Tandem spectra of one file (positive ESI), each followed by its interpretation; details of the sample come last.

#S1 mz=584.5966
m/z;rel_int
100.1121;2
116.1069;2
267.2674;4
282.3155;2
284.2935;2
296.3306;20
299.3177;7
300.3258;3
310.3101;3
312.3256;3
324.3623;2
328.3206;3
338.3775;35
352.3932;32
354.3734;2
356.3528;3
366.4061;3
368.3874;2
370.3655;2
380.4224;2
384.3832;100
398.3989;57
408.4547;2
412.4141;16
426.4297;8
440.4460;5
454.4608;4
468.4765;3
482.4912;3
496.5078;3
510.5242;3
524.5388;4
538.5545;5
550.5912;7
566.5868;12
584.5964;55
Ion formula probably C37H78NO3+. (p = 0.77). Observed at 3634 s.
Peak formulas, by exact mass: 267.2674 C18H35O+; 296.3306 C20H42N+; 338.3775 C23H48N+; 352.3932 C24H50N+; 384.3832 C24H50NO2+; 398.3989 C25H52NO2+ (C12H26O lost); 412.4141 C26H54NO2+ (C11H24O lost); 426.4297 C27H56NO2+ (C10H22O lost); 440.4460 C28H58NO2+ (C9H20O lost); 454.4608 C29H60NO2+ (C8H18O lost); 538.5545 C35H72NO2+ (C2H6O lost); 566.5868 C37H76NO2+ (H2O lost); 584.5964 C37H78NO3+ precursor

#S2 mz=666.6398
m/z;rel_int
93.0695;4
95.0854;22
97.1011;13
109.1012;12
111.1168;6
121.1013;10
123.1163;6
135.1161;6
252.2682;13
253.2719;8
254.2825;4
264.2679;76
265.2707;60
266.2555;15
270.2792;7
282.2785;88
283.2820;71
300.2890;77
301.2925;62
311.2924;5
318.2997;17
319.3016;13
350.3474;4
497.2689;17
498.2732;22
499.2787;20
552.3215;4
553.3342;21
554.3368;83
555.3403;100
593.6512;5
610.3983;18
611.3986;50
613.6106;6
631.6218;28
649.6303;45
The ion is C42H84NO4+. Some main peaks are unassigned, so the spectrum may be mixed. Observed at 3668 s.

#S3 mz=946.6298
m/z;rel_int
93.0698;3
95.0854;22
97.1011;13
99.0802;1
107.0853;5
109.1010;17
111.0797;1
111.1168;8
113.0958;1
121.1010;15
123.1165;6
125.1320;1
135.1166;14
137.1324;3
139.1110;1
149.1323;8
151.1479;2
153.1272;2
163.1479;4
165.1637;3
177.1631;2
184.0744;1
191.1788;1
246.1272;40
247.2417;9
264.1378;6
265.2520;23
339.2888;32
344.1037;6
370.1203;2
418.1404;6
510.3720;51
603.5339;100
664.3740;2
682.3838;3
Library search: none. No formula scored well. Small ions: 149.1323 C11H17+, 135.1166 C10H15+, 123.1165 C9H15+, 121.1010 C9H13+, 111.1168 C8H15+, 109.1010 C8H13+, 97.1011 C7H13+, 95.0854 C7H11+. Observed at 3512 s.

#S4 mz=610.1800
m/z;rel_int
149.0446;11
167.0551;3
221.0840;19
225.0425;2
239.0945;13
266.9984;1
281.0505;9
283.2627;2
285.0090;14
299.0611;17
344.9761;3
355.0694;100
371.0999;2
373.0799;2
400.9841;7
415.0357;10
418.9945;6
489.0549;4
Likely siloxane background ion. A better scan would help confirm this. (p = 0.89). Observed at 3556 s.

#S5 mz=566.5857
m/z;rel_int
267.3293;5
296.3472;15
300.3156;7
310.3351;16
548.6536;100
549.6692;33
The ion is C37H76NO2+. A better scan would help confirm this. Observed at 3644 s.

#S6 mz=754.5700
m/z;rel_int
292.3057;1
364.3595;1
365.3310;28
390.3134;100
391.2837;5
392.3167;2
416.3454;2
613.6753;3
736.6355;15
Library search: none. Ranked ion formulas (unconfirmed): C43H81NO7P+, score 0.27. Observed at 3597 s.

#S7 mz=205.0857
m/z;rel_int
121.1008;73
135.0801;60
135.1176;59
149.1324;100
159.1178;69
Ion formula probably C12H13O3+. The call may need more than this one scan. Observed at 3543 s.

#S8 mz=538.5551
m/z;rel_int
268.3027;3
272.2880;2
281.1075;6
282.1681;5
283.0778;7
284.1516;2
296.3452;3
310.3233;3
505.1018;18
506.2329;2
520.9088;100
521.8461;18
Ion formula probably C35H72NO2+. Observed at 3414 s.

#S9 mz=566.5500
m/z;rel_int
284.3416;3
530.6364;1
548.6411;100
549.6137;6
Ion formula probably C36H72NO3+. Some main peaks are unassigned, so the spectrum may be mixed. Observed at 3525 s.

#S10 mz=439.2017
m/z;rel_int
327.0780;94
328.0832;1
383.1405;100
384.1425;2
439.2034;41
C26H32O4P+; most likely C26H31O4P as [M+H]+. No structure assigned. (p = 0.78). Observed at 3597 s.
Candidates for C26H31O4P [M+H]+, with the chance of each: bis(4-tert-butylphenyl) phenyl phosphate, CC(C)(C)c1ccc(OP(=O)(Oc2ccccc2)Oc2ccc(C(C)(C)C)cc2)cc1: 30%; bis(2-tert-butylphenyl) phenyl phosphate, CC(C)(C)c1ccccc1OP(=O)(Oc1ccccc1)Oc1ccccc1C(C)(C)C: 12%; (2,4-ditert-butylphenyl) diphenyl phosphate, CC(C)(C)c1ccc(OP(=O)(Oc2ccccc2)Oc2ccccc2)c(C(C)(C)C)c1: 3%; other: 55%
Peak formulas, by exact mass: 327.0780 C18H16O4P+ (C8H16 lost); 383.1405 C22H24O4P+ (C4H8 lost); 439.2034 C26H32O4P+ precursor

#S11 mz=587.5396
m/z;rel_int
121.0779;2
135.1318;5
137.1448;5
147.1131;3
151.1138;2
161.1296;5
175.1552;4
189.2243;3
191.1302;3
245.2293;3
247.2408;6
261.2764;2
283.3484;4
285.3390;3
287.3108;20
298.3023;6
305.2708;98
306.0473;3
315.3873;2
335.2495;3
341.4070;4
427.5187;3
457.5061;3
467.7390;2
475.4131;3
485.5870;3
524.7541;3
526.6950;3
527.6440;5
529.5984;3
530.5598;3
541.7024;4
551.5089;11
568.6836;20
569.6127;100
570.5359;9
Ion formula probably C39H71O3+. A better scan would help confirm this. Some main peaks are unassigned, so the spectrum may be mixed. Observed at 3556 s.

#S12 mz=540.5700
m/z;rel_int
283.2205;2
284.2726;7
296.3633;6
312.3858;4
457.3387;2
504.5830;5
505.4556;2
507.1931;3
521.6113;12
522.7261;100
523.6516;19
Likely inorganic or metal-containing ion. (p = 0.65). Observed at 3416 s.

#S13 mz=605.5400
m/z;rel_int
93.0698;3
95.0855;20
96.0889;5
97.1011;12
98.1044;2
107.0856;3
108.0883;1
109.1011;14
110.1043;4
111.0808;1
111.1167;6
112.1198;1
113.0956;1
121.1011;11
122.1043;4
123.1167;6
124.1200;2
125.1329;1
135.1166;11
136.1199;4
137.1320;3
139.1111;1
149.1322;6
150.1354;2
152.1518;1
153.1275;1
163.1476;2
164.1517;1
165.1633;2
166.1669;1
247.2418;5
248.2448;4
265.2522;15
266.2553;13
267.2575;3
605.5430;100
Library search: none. No formula scored well. Small ions: 165.1633 C12H21+, 163.1476 C12H19+, 153.1275 C10H17O+, 149.1322 C11H17+, 137.1320 C10H17+, 135.1166 C10H15+, 125.1329 C9H17+, 123.1167 C9H15+, 121.1011 C9H13+, 111.1167 C8H15+, 109.1011 C8H13+, 107.0856 C8H11+, 97.1011 C7H13+, 95.0855 C7H11+, 93.0698 C7H9+. Observed at 3478 s.

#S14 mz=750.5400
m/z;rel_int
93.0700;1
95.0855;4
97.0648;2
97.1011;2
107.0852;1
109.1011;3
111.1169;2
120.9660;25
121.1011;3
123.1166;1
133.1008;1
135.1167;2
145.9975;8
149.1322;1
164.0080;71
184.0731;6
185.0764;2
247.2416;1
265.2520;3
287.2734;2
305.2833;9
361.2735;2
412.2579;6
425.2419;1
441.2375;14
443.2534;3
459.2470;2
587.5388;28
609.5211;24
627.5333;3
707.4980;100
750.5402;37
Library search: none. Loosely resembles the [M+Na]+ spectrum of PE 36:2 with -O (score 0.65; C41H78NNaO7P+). Ranked ion formulas (unconfirmed): C41H78NNaO7P+, score 0.21. Neutral losses: C2H8NO4P to 609.5211. Observed at 3565 s.

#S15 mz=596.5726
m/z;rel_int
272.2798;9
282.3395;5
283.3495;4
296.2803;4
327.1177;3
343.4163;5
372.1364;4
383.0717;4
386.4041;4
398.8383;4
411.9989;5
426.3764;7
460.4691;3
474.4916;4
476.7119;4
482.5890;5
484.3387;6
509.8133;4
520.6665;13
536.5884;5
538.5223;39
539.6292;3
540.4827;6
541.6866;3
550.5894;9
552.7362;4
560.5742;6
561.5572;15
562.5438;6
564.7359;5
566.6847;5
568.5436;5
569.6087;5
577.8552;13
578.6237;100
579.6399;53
Likely inorganic or metal-containing ion. (p = 0.65). Observed at 3423 s.

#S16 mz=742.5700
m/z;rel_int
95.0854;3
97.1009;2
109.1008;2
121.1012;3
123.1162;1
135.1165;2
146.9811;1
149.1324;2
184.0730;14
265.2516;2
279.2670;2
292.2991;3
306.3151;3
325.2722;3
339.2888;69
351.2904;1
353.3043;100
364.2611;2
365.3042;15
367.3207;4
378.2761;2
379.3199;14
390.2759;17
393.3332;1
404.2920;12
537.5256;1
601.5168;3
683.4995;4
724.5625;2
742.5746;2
Ion formula probably C42H81NO7P+. Observed at 3658 s.
Peak formulas, by exact mass: 184.0730 C5H15NO4P+; 339.2888 C21H39O3+; 353.3043 C22H41O3+; 365.3042 C23H41O3+; 367.3207 C23H43O3+; 379.3199 C24H43O3+; 390.2759 C20H41NO4P+; 404.2920 C21H43NO4P+; 683.4995 C39H72O7P+ (C3H9N lost); 742.5746 C42H81NO7P+ precursor

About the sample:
Organism or sample type: Homo sapiens
MS platform: LTQ Orbitrap Velos
Study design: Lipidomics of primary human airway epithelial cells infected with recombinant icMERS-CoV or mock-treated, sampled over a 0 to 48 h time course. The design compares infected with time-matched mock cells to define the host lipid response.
Run details: time: 48 h; treatment: mock infection; extract: MPLEx chloroform/methanol, lipid phase; material: primary human airway epithelial cells; method: lipidomics, positive mode, LC-MS/MS, LTQ Orbitrap Velos
Title: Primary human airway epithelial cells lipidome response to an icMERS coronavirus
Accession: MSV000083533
